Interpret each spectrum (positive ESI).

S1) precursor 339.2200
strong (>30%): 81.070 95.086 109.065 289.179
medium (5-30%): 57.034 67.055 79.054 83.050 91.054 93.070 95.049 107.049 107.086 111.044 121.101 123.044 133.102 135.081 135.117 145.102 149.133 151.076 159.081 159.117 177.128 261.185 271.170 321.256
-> Fragments with one fitting formula: 159.117 C12H15+, 149.133 C11H17+, 145.102 C11H13+, 135.117 C10H15+, 135.081 C9H11O+, 133.102 C10H13+, 123.044 C7H7O2+, 121.101 C9H13+, 111.044 C6H7O2+, 109.065 C7H9O+, 107.086 C8H11+, 107.049 C7H7O+, 95.086 C7H11+, 95.049 C6H7O+, 93.070 C7H9+, 91.054 C7H7+, 83.050 C5H7O+, 81.070 C6H9+, 79.054 C6H7+, 67.055 C5H7+, 57.034 C3H5O+. Eluted at 337 s.

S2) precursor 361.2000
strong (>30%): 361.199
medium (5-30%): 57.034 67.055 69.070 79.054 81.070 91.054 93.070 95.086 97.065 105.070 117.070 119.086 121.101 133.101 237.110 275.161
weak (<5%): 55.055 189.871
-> Tentative composition C19H30NaO5+. This ion alone may not settle the call. Confidence 0.52. Eluted at 365 s.
Peak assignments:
- 361.199 precursor
- 275.161 C15H24NaO3+
- 237.110 C11H18NaO4+
- 133.101 C10H13+
- 121.101 C9H13+
- 119.086 C9H11+
- 117.070 C9H9+
- 105.070 C8H9+
- 97.065 C6H9O+
- 95.086 C7H11+
- 93.070 C7H9+
- 91.054 C7H7+
- 81.070 C6H9+
- 79.054 C6H7+
- 69.070 C5H9+
- 67.055 C5H7+
- 57.034 C3H5O+
- 55.055 C4H7+

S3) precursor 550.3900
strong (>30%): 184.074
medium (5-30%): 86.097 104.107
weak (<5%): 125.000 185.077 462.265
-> Fragments with one fitting formula: 104.107 C5H14NO+, 86.097 C5H12N+. Commonly read as 104.107 (choline), though other structures fit. Eluted at 405 s.

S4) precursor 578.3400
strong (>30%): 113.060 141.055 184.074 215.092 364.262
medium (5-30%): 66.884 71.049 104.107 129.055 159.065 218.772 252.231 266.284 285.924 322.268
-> Fragments with one fitting formula: 159.065 C7H11O4+, 141.055 C7H9O3+, 129.055 C6H9O3+, 113.060 C6H9O2+, 104.107 C5H14NO+, 71.049 C4H7O+. Eluted at 414 s.

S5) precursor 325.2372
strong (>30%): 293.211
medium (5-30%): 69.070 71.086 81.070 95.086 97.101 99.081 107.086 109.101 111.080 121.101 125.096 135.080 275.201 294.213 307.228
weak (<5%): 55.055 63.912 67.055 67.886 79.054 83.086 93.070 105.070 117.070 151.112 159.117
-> A weak lead: FA 18:3;O2 methyl ester, C19H32O4, [M+H]+. Confidence 0.66. Eluted at 453 s.
Peak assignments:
- 307.228 C19H31O3+
- 293.211 C18H29O3+
- 275.201 C18H27O2+
- 151.112 C10H15O+
- 135.080 C9H11O+
- 125.096 C8H13O+
- 121.101 C9H13+
- 117.070 C9H9+
- 111.080 C7H11O+
- 109.101 C8H13+
- 107.086 C8H11+
- 99.081 C6H11O+
- 97.101 C7H13+
- 95.086 C7H11+
- 93.070 C7H9+
- 83.086 C6H11+
- 81.070 C6H9+
- 79.054 C6H7+
- 71.086 C5H11+
- 69.070 C5H9+
- 67.055 C5H7+
- 55.055 C4H7+

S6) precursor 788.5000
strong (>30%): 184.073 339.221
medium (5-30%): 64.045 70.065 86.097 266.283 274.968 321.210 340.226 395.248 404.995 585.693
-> Fragments with one fitting formula: 86.097 C5H12N+, 70.065 C4H8N+. Eluted at 456 s.

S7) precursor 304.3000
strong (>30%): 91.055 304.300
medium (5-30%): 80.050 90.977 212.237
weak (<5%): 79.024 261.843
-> Ion C21H38N+, likely [M]+ of C21H38N; structure open. Class: Benzene and substituted derivatives. Confidence 0.85. Eluted at 521 s.
Structure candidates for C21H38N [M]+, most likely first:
- 0.30 Benzododecinium, CCCCCCCCCCCC[N+](C)(C)Cc1ccccc1
- 0.70 other
Peak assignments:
- 304.300 precursor
- 212.237 C14H30N+
- 91.055 C7H7+
- 80.050 C5H6N+

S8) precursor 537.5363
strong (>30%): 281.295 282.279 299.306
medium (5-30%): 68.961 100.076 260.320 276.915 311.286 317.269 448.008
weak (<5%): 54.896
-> Tentatively N-[2-(hexadecanoylamino)ethyl]hexadecanamide, CCCCCCCCCCCCCCCC(=O)NCCNC(=O)CCCCCCCCCCCCCCC or a related isomer (C34H68N2O2, [M+H]+). Class: Fatty Acyls. Confidence 0.50. Eluted at 594 s.
Structure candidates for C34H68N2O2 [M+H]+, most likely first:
- 0.41 N-[2-(hexadecanoylamino)ethyl]hexadecanamide, CCCCCCCCCCCCCCCC(=O)NCCNC(=O)CCCCCCCCCCCCCCC
- 0.04 2-hexyl-N-[2-(2-hexyldecanoylamino)ethyl]decanamide, CCCCCCCCC(CCCCCC)C(=O)NCCNC(=O)C(CCCCCC)CCCCCCCC
- 0.55 other
Peak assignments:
- 299.306 C18H39N2O+
- 282.279 C18H36NO+
- 281.295 C18H37N2+
- 100.076 C5H10NO+

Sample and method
Organism or sample type: Mus musculus
Instrument: Q Exactive
Study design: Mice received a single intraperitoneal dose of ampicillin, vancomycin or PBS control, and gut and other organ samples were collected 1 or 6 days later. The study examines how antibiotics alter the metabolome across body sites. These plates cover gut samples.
This injection: extract: methanol-water (1:1); method: reverse phase C18, positive ESI, Q Exactive; material: colon
Dataset: ABX 3D Mouse Plates 1-16
